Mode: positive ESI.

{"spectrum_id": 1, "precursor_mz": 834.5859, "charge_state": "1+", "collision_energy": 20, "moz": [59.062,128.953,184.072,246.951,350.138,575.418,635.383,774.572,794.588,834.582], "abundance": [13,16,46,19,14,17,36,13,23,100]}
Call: Fragments with one fitting formula: 59.062 C2H7N2+. Elutes at 272 s.

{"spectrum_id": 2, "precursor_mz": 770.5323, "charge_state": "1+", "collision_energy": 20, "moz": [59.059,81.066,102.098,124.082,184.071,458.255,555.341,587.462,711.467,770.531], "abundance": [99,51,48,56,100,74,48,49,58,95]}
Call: Fragments with one fitting formula: 59.059 C2H7N2+. Elutes at 277 s.

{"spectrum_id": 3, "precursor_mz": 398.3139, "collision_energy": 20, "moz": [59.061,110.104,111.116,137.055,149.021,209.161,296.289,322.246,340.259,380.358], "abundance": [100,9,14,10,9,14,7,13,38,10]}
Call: Fragments with one fitting formula: 111.116 C8H15+, 59.061 C2H7N2+. Elutes at 277 s.

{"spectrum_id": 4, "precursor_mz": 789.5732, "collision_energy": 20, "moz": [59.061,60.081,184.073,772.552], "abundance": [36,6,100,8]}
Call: Likely the lipid PC 34:3;O (C42H78NO9P, [M+NH4]+). Elutes at 281 s.
Annotated peaks: 59.061: C2H7N2+ | 60.081: C3H10N+ | 184.073: C5H15NO4P+ | 772.552: C42H79NO9P+

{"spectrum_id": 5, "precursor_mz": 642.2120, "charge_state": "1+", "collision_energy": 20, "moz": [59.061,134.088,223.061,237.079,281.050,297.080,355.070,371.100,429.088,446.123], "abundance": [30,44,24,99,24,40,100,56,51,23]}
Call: Fragments with one fitting formula: 59.061 C2H7N2+. Elutes at 282 s.

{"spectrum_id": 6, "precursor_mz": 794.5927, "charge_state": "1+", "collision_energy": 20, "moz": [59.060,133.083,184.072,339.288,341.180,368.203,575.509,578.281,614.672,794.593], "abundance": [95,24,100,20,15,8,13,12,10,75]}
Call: Fragments with one fitting formula: 59.060 C2H7N2+. Elutes at 282 s.

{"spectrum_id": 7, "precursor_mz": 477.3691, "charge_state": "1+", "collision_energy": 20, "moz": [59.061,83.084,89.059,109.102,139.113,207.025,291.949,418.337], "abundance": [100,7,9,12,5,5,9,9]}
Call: Ranked ion formulas (unconfirmed): C28H49N2O4+ 0.46. Fragments with one fitting formula: 109.102 C8H13+, 89.059 C4H9O2+, 83.084 C6H11+, 59.061 C2H7N2+. Elutes at 283 s.

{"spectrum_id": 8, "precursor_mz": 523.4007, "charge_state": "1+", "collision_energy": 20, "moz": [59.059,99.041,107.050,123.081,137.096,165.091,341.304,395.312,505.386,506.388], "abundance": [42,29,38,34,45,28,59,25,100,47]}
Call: Losses from the precursor: H2O to 505.386. Fragments with one fitting formula: 59.059 C2H7N2+. Elutes at 284 s.

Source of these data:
Source given for the study: Mesocricetus auratus
Acquired on: Agilent 6545 QTOF
Sample: material: Brain; chromatography: Reversed phase; Agilent InfinityLab Poroshell 120 EC-C18 (100 x 3mm,2.7um)
Study: Advanced Lipidomics Using UHPLC-ESI-QTOF-MS/MS Reveals Novel Lipids in Hibernating Syrian Hamsters
Accession: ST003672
